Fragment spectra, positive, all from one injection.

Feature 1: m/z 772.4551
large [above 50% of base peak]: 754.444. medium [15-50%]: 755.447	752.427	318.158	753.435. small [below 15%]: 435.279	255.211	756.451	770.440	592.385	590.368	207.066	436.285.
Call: C39H66NO14+; most likely C39H65NO14 as [M+H]+. No structure assigned. Observed at 3.9 min.
Peak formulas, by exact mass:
m/z 207.066 C11H11O4+
m/z 255.211 C19H27+
m/z 318.158 C14H24NO7+
m/z 435.279 C25H39O6+
m/z 592.385 C33H54NO8+ (C6H12O6 lost)
m/z 754.444 C39H64NO13+ (H2O lost)

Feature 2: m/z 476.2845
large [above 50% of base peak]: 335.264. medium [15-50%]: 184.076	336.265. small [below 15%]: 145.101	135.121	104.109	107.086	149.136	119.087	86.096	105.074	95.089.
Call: The ion is C23H43NO7P+. Observed at 6.4 min.

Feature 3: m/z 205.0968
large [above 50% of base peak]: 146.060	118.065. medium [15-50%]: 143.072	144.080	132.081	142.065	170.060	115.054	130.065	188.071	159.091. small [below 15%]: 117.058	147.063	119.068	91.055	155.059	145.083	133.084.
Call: Likely Tryptophan, NC(Cc1c[nH]c2ccccc12)C(=O)O (C11H12N2O2, [M+H]+). Likely class: Indoles and derivatives. Observed at 0.9 min.
Peak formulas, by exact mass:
m/z 91.055 C7H7+ (C4H6N2O2 lost)
m/z 115.054 C9H7+ (C2H6N2O2 lost)
m/z 118.065 C8H8N+ (C3H5NO2 lost)
m/z 130.065 C9H8N+ indolylmethyl (quinolinium)
m/z 132.081 C9H10N+ (C2H3NO2 lost)
m/z 142.065 C10H8N+ (CH5NO2 lost)
m/z 144.080 C10H10N+ (CH3NO2 lost)
m/z 146.060 C9H8NO+ (C2H5NO lost)
m/z 155.059 C10H7N2+ (CH6O2 lost)
m/z 159.091 C10H11N2+ tryptophan immonium
m/z 170.060 C11H8NO+ (H2O + NH3 lost)
m/z 188.071 C11H10NO2+ (NH3 lost)
Structure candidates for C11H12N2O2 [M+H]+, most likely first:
Tryptophan, NC(Cc1c[nH]c2ccccc12)C(=O)O (72%)
something else (28%)

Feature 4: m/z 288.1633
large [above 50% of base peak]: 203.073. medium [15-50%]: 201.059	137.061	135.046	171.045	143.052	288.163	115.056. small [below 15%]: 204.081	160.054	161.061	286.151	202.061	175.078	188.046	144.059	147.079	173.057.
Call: The ion is C17H22NO3+. This scan alone may not settle the call. Observed at 5.3 min.

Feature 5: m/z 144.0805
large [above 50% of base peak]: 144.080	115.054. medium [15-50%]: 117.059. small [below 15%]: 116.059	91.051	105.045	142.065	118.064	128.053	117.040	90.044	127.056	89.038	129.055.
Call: The ion is C10H10N+. Observed at 1.3 min.

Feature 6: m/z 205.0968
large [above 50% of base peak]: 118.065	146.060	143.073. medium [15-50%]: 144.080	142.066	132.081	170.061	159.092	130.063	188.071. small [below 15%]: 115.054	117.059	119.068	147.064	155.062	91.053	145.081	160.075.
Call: Likely Tryptophan, NC(Cc1c[nH]c2ccccc12)C(=O)O (C11H12N2O2, [M+H]+). Likely class: Indoles and derivatives. Observed at 0.8 min.
Peak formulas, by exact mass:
m/z 91.053 C7H7+ (C4H6N2O2 lost)
m/z 115.054 C9H7+ (C2H6N2O2 lost)
m/z 118.065 C8H8N+ (C3H5NO2 lost)
m/z 132.081 C9H10N+ (C2H3NO2 lost)
m/z 142.066 C10H8N+ (CH5NO2 lost)
m/z 144.080 C10H10N+ (CH3NO2 lost)
m/z 146.060 C9H8NO+ (C2H5NO lost)
m/z 155.062 C10H7N2+ (CH6O2 lost)
m/z 159.092 C10H11N2+ tryptophan immonium
m/z 170.061 C11H8NO+ (H2O + NH3 lost)
m/z 188.071 C11H10NO2+ (NH3 lost)
Structure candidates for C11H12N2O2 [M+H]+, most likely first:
Tryptophan, NC(Cc1c[nH]c2ccccc12)C(=O)O (72%)
something else (28%)

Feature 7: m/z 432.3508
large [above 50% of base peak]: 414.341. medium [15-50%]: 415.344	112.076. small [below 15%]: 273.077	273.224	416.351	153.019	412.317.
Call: [M+H]+ of C27H45NO3; a weak lead is CC1CNC2C(C)C3C(CC4C5CCC6CC(O)CCC6(C)C5CCC43C)OC2(O)C1 or something close to it. Likely class: Steroids and steroid derivatives. Observed at 4.0 min.
Peak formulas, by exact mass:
m/z 112.076 C6H10NO+
m/z 273.224 C19H29O+ (C8H17NO2 lost)
m/z 414.341 C27H44NO2+ (H2O lost)
Structure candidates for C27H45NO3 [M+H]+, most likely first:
CC1CNC2C(C)C3C(CC4C5CCC6CC(O)CCC6(C)C5CCC43C)OC2(O)C1 (35%)
CC1CNC2(CC1O)OC1CC3C4CCC5CC(O)CCC5(C)C4CCC3(C)C1C2C (6%)
Peimine, CC1CCC2N(C1)CC1C3CC4C(CC(O)C5CC(O)CCC54C)C3CCC1C2(C)O (3%)
something else (56%)

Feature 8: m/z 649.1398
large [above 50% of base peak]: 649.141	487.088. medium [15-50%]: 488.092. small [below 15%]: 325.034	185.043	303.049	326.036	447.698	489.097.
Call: [M+Na]+ of C27H30O17; a weak lead is q-Gal-glu, O=c1c(OC2OC(CO)C(O)C(O)C2O)c(-c2ccc(O)c(O)c2)oc2cc(OC3OC(CO)C(O)C(O)C3O)cc(O)c12 or something close to it. Likely class: Flavonoids. Observed at 3.5 min.

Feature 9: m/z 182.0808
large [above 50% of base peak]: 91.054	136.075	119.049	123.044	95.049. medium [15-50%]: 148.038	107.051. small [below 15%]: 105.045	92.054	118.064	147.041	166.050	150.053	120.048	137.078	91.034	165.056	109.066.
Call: Likely Tyrosine, NC(Cc1ccc(O)cc1)C(=O)O (C9H11NO3, [M+H]+). Observed at 0.4 min.
Peak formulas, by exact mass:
m/z 91.054 C7H7+ benzyl/tropylium
m/z 95.049 C6H7O+ (C3H5NO2 lost)
m/z 109.066 C7H9O+ (C2H3NO2 lost)
m/z 118.064 C8H8N+ (CH2O2 + H2O lost)
m/z 119.049 C8H7O+ (CH5NO2 lost)
m/z 123.044 C7H7O2+ (C2H5NO lost)
m/z 136.075 C8H10NO+ tyrosine immonium
m/z 148.038 C8H6NO2+ (CH6O lost)
m/z 165.056 C9H9O3+ (NH3 lost)
m/z 166.050 C8H8NO3+ (CH4 lost)
Structure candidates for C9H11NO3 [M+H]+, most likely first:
Tyrosine, NC(Cc1ccc(O)cc1)C(=O)O (88%)
something else (12%)

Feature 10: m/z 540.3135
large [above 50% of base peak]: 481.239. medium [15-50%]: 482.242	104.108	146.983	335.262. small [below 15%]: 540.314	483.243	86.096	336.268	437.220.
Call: The ion is C26H48NNaO7P+. Likely class: Glycerophospholipids. Observed at 6.5 min.
Peak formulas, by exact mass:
m/z 86.096 C5H12N+
m/z 104.108 C5H14NO+

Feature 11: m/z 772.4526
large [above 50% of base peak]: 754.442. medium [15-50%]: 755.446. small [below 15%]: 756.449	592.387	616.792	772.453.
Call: C39H66NO14+; most likely C39H65NO14 as [M+H]+. No structure assigned. Observed at 3.6 min.
Peak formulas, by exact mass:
m/z 592.387 C33H54NO8+ (C6H12O6 lost)
m/z 754.442 C39H64NO13+ (H2O lost)
m/z 772.453 C39H66NO14+ (precursor)

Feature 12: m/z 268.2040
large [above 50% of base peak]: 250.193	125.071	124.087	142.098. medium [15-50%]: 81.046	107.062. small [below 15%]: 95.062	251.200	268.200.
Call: Tentatively CCCCCCCC(=O)NC(CO)Cc1cnc[nH]1 (C14H25N3O2, [M+H]+). Likely class: Fatty Acyls. Observed at 3.8 min.
Peak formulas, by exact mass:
m/z 81.046 C4H5N2+ (C10H21NO2 lost)
m/z 95.062 C5H7N2+ (C9H19NO2 lost)
m/z 107.062 C6H7N2+ (C8H19NO2 lost)
m/z 124.087 C6H10N3+ (C8H16O2 lost)
m/z 125.071 C6H9N2O+ (C8H17NO lost)
m/z 142.098 C6H12N3O+ (C8H14O lost)
m/z 250.193 C14H24N3O+ (H2O lost)
m/z 268.200 C14H26N3O2+ (precursor)
Structure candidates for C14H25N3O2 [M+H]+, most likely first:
CCCCCCCC(=O)NC(CO)Cc1cnc[nH]1 (64%)
something else (36%)

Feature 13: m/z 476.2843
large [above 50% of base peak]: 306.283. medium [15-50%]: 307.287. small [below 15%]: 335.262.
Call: Tentative composition C23H43NO7P+. Observed at 6.5 min.

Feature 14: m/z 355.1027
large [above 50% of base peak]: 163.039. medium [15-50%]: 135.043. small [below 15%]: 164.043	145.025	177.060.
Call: Tentatively Chlorogenic Acid, O=C(C=Cc1ccc(O)c(O)c1)OC1CC(O)(C(=O)O)CC(O)C1O (C16H18O9, [M+H]+). Likely class: Cinnamic acids and derivatives. Observed at 1.9 min.
Peak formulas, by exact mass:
m/z 135.043 C8H7O2+
m/z 163.039 C9H7O3+ (C7H12O6 lost)
Structure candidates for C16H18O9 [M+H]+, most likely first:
Chlorogenic Acid, O=C(C=Cc1ccc(O)c(O)c1)OC1CC(O)(C(=O)O)CC(O)C1O (67%)
Cryptochlorogenic acid, O=C(C=Cc1ccc(O)c(O)c1)OC1C(O)CC(O)(C(=O)O)CC1O (4%)
something else (29%)

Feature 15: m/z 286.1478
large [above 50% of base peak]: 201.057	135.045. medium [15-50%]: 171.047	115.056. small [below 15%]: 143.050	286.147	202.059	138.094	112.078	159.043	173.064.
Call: The ion is C17H20NO3+. Observed at 6.6 min.

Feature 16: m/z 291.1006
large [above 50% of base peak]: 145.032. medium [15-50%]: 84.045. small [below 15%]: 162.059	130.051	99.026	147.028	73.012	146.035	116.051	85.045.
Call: Tentatively CC=CSCC(NC(=O)CCC(N)C(=O)O)C(=O)O (C11H18N2O5S, [M+H]+). Observed at 1.1 min.
Peak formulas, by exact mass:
m/z 73.012 C3H5S+
m/z 84.045 C4H6NO+
m/z 99.026 C5H7S+ (C6H12N2O5 lost)
m/z 116.051 C5H10NS+ (C6H9NO5 lost)
m/z 130.051 C5H8NO3+ (C6H11NO2S lost)
m/z 145.032 C6H9O2S+ (C5H10N2O3 lost)
m/z 162.059 C6H12NO2S+ (C5H7NO3 lost)
Structure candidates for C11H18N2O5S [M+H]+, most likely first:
CC=CSCC(NC(=O)CCC(N)C(=O)O)C(=O)O (64%)
something else (36%)

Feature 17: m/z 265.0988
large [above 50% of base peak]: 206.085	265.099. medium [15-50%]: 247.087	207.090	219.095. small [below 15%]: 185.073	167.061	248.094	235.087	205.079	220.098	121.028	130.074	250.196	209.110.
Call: Likely Perlolyrine, OCc1ccc(-c2nccc3c2[nH]c2ccccc23)o1 (C16H12N2O2, [M+H]+). Observed at 4.0 min.
Peak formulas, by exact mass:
m/z 167.061 C11H7N2+ (C5H6O2 lost)
m/z 185.073 C11H9N2O+ (C5H4O lost)
m/z 235.087 C15H11N2O+ (CH2O lost)
m/z 247.087 C16H11N2O+ (H2O lost)
m/z 265.099 C16H13N2O2+ (precursor)
Structure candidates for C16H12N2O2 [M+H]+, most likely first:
Perlolyrine, OCc1ccc(-c2nccc3c2[nH]c2ccccc23)o1 (74%)
something else (26%)

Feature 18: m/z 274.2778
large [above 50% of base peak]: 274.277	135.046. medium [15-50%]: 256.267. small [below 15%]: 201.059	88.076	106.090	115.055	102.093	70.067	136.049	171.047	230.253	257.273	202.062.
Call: Tentative composition C16H36NO2+. This scan alone may not settle the call. Observed at 5.8 min.

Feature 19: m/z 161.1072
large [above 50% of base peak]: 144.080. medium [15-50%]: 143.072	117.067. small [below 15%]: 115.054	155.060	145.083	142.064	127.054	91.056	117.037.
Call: Likely Tryptamine, NCCc1c[nH]c2ccccc12 (C10H12N2, [M+H]+). Observed at 1.3 min.
Peak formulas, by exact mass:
m/z 91.056 C7H7+ (C3H6N2 lost)
m/z 115.054 C9H7+ (CH6N2 lost)
m/z 144.080 C10H10N+ (NH3 lost)
Structure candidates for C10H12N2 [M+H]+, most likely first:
Tryptamine, NCCc1c[nH]c2ccccc12 (83%)
something else (17%)

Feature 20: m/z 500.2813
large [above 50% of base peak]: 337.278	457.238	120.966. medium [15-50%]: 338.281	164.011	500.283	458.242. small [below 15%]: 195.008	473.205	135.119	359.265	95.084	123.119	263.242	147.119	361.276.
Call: Tentative composition C23H44NNaO7P+. This scan alone may not settle the call. Observed at 6.7 min.

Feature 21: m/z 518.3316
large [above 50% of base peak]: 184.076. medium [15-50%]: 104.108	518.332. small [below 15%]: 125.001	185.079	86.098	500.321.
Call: C26H49NO7P+; most likely C26H48NO7P as [M+H]+. No structure assigned. Observed at 6.5 min.
Peak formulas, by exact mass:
m/z 86.098 C5H12N+
m/z 104.108 C5H14NO+
m/z 125.001 C2H6O4P+
m/z 184.076 C12H10NO+

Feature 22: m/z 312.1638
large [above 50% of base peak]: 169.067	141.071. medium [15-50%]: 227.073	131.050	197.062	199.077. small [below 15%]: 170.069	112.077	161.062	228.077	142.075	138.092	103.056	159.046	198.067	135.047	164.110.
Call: Tentative composition C16H26NO3S+. Observed at 6.5 min.
Peak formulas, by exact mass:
m/z 112.077 C6H10NO+
m/z 131.050 C9H7O+ (C7H19NO2S lost)
m/z 138.092 C8H12NO+ (C8H14O2S lost)
m/z 161.062 C7H13O2S+ (C9H13NO lost)
m/z 197.062 C10H13O2S+ (C6H13NO lost)
m/z 199.077 C10H15O2S+ (C6H11NO lost)
m/z 227.073 C11H15O3S+ (C5H11N lost)

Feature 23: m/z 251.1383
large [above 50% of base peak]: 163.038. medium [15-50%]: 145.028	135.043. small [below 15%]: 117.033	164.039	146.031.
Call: Likely Caffeoyl putrescin, NCCCCNC(=O)C=Cc1ccc(O)c(O)c1 (C13H18N2O3, [M+H]+). Likely class: Cinnamic acids and derivatives. Observed at 0.9 min.
Peak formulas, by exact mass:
m/z 117.033 C8H5O+ (C5H14N2O2 lost)
m/z 135.043 C8H7O2+ (C5H12N2O lost)
m/z 163.038 C9H7O3+ caffeoyl acylium
Structure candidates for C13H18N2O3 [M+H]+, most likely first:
Caffeoyl putrescin, NCCCCNC(=O)C=Cc1ccc(O)c(O)c1 (88%)
something else (12%)

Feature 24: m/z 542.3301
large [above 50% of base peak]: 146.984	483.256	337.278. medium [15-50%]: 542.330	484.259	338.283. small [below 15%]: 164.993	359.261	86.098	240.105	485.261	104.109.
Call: C26H50NNaO7P+; most likely C26H50NO7P as [M+Na]+. No structure assigned. Observed at 6.7 min.
Peak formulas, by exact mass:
m/z 86.098 C5H12N+
m/z 359.261 C23H35O3+ (C3H15NNaO4P lost)

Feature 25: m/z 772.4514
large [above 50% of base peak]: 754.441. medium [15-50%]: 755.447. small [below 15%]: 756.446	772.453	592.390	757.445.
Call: C39H66NO14+; most likely C39H65NO14 as [M+H]+. No structure assigned. Observed at 3.6 min.
Peak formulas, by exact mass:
m/z 592.390 C33H54NO8+ (C6H12O6 lost)
m/z 754.441 C39H64NO13+ (H2O lost)
m/z 772.453 C39H66NO14+ (precursor)

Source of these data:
Source given for the study: food metagenome
Instrument: maXis
Study design: Untargeted metabolomics of diverse complex food samples, including condiments, sauces, spices and sweeteners, extracted with ethanol. The study is a survey of food chemistry with no designed group comparison.
Preparation in this study: Standard ethanol extraction; C18 reversed-phase UHPLC on a Bruker maXis Impact, positive-mode LC-MS/MS.
Extract: ethanol
Method: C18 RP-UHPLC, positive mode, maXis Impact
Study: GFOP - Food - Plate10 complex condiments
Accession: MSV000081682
